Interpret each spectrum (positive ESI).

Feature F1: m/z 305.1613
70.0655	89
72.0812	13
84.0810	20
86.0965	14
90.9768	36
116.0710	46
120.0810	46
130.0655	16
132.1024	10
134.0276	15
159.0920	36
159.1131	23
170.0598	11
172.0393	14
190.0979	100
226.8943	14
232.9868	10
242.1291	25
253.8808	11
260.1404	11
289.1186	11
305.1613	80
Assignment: Precursor loses CH3NO to 260.1404. Candidate ion formulas, none certain: C15H21N4O3+, score 0.58. Top candidate: [M+H]+ of C15H20N4O3. Under C15H21N4O3+: peaks explained: 260.1404 C14H18N3O2+, 242.1291 C14H16N3O+, 190.0979 C10H12N3O+, 172.0393 C10H6NO2+, 170.0598 C11H8NO+, 159.1131 C7H15N2O2+, 159.0920 C10H11N2+, 132.1024 C6H14NO2+, 130.0655 C9H8N+, 120.0810 C8H10N+, 116.0710 C5H10NO2+, 86.0965 C5H12N+, 84.0810 C5H10N+, 72.0812 C4H10N+, 70.0655 C4H8N+. Retention 0.7 min.

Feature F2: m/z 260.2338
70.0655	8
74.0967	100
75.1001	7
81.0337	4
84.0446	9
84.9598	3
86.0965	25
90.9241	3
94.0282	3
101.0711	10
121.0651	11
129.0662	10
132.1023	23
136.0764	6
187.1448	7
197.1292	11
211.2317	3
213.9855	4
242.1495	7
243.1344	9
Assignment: Low-mass fragments fit 132.1023 C6H14NO2+, 101.0711 C4H9N2O+, 86.0965 C5H12N+, 74.0967 C4H12N+, 70.0655 C4H8N+. Commonly read as 86.0965 (leucine or isoleucine immonium), though other structures fit. Candidate ion formulas, none certain: C13H30N3O2+, score 0.14. Retention 0.8 min.

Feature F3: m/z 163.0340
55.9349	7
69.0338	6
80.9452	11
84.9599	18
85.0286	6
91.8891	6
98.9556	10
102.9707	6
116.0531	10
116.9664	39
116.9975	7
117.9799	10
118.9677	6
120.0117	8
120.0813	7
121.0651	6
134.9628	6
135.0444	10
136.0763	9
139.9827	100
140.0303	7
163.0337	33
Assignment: Reads as inorganic or metal-containing ion. Retention 0.8 min.

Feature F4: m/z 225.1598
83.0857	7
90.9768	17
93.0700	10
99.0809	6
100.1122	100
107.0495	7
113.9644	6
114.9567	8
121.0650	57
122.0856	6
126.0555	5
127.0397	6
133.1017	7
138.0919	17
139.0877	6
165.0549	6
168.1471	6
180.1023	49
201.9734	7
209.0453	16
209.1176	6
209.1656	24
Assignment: Best ion formula, uncertain: C12H21N2O2+. Retention 1.9 min.
Peak formulas, by exact mass: 83.0857: C6H11+; 93.0700: C7H9+; 99.0809: C6H11O+; 100.1122: C6H14N+; 107.0495: C7H7O+; 121.0650: C8H9O+; 126.0555: C6H8NO2+ (loss of C6H13N); 133.1017: C10H13+ (loss of C2H8N2O2); 138.0919: C8H12NO+ (loss of C4H9NO); 139.0877: C7H11N2O+ (loss of C5H10O); 180.1023: C10H14NO2+ (loss of C2H7N)

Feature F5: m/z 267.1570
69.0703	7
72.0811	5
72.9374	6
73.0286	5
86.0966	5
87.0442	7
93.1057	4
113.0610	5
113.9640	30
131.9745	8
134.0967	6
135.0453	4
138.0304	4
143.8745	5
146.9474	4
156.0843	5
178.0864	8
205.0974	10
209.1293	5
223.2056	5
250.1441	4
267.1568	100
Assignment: Low-mass fragments fit 138.0304 C5H4N3O2+, 134.0967 C9H12N+, 87.0442 C4H7O2+, 86.0966 C5H12N+, 73.0286 C3H5O2+, 72.0811 C4H10N+, 69.0703 C5H9+. Commonly read as 86.0966 (leucine or isoleucine immonium), though other structures fit. Retention 2.1 min.

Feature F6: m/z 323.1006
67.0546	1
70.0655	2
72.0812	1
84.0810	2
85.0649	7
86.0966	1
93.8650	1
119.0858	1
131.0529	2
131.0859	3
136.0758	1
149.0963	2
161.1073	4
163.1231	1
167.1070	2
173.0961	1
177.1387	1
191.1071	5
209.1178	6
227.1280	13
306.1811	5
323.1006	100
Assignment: Likely formula C16H16N2O4 ([M+Na]+, ion C16H16N2NaO4+). This ion alone may not settle the call. Retention 2.3 min.
Peak formulas, by exact mass: 67.0546: C5H7+; 70.0655: C4H8N+; 72.0812: C4H10N+; 84.0810: C5H10N+; 85.0649: C5H9O+; 119.0858: C9H11+; 131.0859: C10H11+; 136.0758: C8H10NO+; 149.0963: C10H13O+; 161.1073: C10H13N2+; 173.0961: C12H13O+; 191.1071: C12H15O2+; 209.1178: C13H16NNa+•; 323.1006: C16H16N2NaO4+ (precursor)

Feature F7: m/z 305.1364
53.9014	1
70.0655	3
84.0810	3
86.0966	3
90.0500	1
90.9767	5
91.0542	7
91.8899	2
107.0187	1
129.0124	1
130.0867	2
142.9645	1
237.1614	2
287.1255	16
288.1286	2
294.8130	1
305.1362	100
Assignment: Precursor loses H2O to 287.1255. Low-mass fragments fit 130.0867 C6H12NO2+, 91.0542 C7H7+, 86.0966 C5H12N+, 84.0810 C5H10N+, 70.0655 C4H8N+. Commonly read as 91.0542 (benzyl or tropylium), 86.0966 (leucine or isoleucine immonium), 84.0810 (lysine or pipecolate immonium), though other structures fit. Retention 2.4 min.

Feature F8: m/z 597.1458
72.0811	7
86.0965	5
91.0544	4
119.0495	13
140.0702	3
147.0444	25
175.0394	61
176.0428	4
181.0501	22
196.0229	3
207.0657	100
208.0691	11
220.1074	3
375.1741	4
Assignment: Best ion formula, uncertain: C26H29O16+. Class: Organooxygen compounds. Retention 2.6 min.
Peak formulas, by exact mass: 119.0495: C8H7O+; 147.0444: C9H7O2+; 175.0394: C10H7O3+; 181.0501: C9H9O4+; 207.0657: C11H11O4+

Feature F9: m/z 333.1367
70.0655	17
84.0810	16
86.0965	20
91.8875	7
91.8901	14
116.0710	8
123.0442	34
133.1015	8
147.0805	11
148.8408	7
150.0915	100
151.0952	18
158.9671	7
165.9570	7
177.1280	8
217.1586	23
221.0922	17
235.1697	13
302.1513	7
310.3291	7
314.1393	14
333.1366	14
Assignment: Low-mass fragments fit 150.0915 C9H12NO+, 133.1015 C10H13+, 123.0442 C7H7O2+, 116.0710 C5H10NO2+, 86.0965 C5H12N+, 84.0810 C5H10N+, 70.0655 C4H8N+. Commonly read as 86.0965 (leucine or isoleucine immonium), 84.0810 (lysine or pipecolate immonium), 70.0655 (proline immonium), though other structures fit. Candidate ion formulas, none certain: C18H22ClN2O2+, score 0.43. Retention 2.7 min.

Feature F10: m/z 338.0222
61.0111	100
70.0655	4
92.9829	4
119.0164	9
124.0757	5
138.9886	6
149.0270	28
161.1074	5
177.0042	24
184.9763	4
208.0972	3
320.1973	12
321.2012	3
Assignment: Low-mass fragments fit 124.0757 C7H10NO+. Retention 2.7 min.

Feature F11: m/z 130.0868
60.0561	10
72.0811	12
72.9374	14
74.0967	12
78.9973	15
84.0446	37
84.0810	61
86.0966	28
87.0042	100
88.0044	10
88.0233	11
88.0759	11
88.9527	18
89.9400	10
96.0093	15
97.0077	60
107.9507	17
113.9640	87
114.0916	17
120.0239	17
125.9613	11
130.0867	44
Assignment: Likely formula C6H11NO2 ([M+H]+, ion C6H12NO2+). Much of the strong signal is not assigned to this ion. Retention 2.9 min.

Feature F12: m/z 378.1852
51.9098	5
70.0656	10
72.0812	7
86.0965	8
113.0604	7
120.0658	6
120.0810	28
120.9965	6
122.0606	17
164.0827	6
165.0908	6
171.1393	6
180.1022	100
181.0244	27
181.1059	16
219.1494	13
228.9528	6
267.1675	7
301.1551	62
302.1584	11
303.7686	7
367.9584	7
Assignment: Low-mass fragments fit 122.0606 C7H8NO+, 120.0810 C8H10N+, 120.0658 C4H10NO3+, 86.0965 C5H12N+, 72.0812 C4H10N+, 70.0656 C4H8N+. Commonly read as 120.0810 (phenylalanine immonium), though other structures fit. Candidate ion formulas, none certain: C19H28N3O3S+, score 0.41. Retention 2.9 min.

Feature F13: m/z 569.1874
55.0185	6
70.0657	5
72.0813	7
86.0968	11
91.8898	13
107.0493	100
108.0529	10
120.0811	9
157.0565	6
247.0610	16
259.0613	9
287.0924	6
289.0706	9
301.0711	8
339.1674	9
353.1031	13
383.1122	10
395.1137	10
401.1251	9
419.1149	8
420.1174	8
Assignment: Low-mass fragments fit 120.0811 C8H10N+, 107.0493 C7H7O+, 86.0968 C5H12N+, 72.0813 C4H10N+. Retention 3.0 min.

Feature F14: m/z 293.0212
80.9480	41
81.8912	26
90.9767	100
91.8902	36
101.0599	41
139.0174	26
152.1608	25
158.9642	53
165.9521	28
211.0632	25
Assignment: Reads as inorganic or metal-containing ion. Retention 3.4 min.

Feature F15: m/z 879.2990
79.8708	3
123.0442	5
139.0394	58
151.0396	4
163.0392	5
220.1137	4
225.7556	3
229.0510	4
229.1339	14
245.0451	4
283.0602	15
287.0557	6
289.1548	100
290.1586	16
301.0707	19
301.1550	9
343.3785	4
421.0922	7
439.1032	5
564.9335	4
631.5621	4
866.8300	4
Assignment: Low-mass fragments fit 139.0394 C7H7O3+, 123.0442 C7H7O2+. Retention 3.7 min.

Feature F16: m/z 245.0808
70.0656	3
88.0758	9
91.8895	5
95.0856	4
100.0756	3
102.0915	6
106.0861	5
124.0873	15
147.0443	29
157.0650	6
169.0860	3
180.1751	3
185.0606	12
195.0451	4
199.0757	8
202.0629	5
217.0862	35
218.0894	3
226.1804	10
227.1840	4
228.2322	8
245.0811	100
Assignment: [M+H]+ of C14H12O4; a weak lead is 6-[(E)-2-(4-hydroxyphenyl)ethenyl]-4-methoxypyran-2-one, COc1cc(C=Cc2ccc(O)cc2)oc(=O)c1 or something close to it. Retention 3.7 min.
Chance of each structure for C14H12O4 [M+H]+: 0.22 6-[(E)-2-(4-hydroxyphenyl)ethenyl]-4-methoxypyran-2-one, COc1cc(C=Cc2ccc(O)cc2)oc(=O)c1; 0.78 none of these
Peak formulas, by exact mass: 147.0443: C9H7O2+ (loss of C5H6O2); 157.0650: C11H9O+ (loss of C3H4O3); 185.0606: C12H9O2+ (loss of C2H4O2); 195.0451: C13H7O2+ (loss of CH6O2); 199.0757: C13H11O2+ (loss of CH2O2); 202.0629: C12H10O3+•; 217.0862: C13H13O3+ (loss of CO); 245.0811: C14H13O4+ (precursor)

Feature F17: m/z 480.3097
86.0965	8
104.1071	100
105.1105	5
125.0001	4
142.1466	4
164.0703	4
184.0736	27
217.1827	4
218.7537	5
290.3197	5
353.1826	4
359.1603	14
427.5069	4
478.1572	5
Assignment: A weak lead: LPC 15:1, C23H46NO7P, [M+H]+. Retention 3.7 min.
Peak formulas, by exact mass: 86.0965: C5H12N+; 104.1071: C5H14NO+; 184.0736: C5H15NO4P+

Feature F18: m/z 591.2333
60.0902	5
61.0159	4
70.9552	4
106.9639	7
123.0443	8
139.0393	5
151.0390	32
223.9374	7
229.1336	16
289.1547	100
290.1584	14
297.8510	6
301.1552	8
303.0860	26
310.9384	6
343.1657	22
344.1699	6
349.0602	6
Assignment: Low-mass fragments fit 139.0393 C7H7O3+, 123.0443 C7H7O2+. Retention 3.8 min.

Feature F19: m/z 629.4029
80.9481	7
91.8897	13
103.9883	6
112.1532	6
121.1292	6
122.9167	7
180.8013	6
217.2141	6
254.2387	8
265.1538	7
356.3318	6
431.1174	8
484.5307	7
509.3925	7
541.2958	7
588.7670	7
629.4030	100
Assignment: Ion formula C35H58NaO8+; adduct and structure open. This ion alone may not settle the call. Retention 4.4 min.

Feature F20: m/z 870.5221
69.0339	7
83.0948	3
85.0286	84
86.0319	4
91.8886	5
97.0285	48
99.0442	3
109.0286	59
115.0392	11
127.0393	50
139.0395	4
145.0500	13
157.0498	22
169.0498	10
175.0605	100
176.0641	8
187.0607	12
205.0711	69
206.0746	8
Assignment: Likely formula C45H72O15 ([M+NH4]+, ion C45H76NO15+). Retention 4.6 min.
Peak formulas, by exact mass: 69.0339: C4H5O+; 85.0286: C4H5O2+; 97.0285: C5H5O2+; 109.0286: C6H5O2+; 115.0392: C5H7O3+; 127.0393: C6H7O3+; 139.0395: C7H7O3+; 145.0500: C6H9O4+; 157.0498: C7H9O4+; 169.0498: C8H9O4+; 175.0605: C7H11O5+; 187.0607: C8H11O5+; 205.0711: C8H13O6+

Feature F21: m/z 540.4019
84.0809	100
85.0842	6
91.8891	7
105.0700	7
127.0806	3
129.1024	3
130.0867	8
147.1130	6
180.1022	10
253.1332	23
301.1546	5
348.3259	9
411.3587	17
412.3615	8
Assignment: Precursor loses C5H7NO3 to 411.3587. Low-mass fragments fit 147.1130 C6H15N2O2+, 130.0867 C6H12NO2+, 105.0700 C8H9+, 84.0809 C5H10N+. Commonly read as 84.0809 (lysine or pipecolate immonium), though other structures fit. Retention 5.7 min.

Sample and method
Organism or sample type: Homo sapiens
MS platform: Q Exactive
Preparation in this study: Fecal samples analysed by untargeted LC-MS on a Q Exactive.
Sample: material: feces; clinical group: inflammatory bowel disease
Dataset: IBD Stool Samples Metabolomics
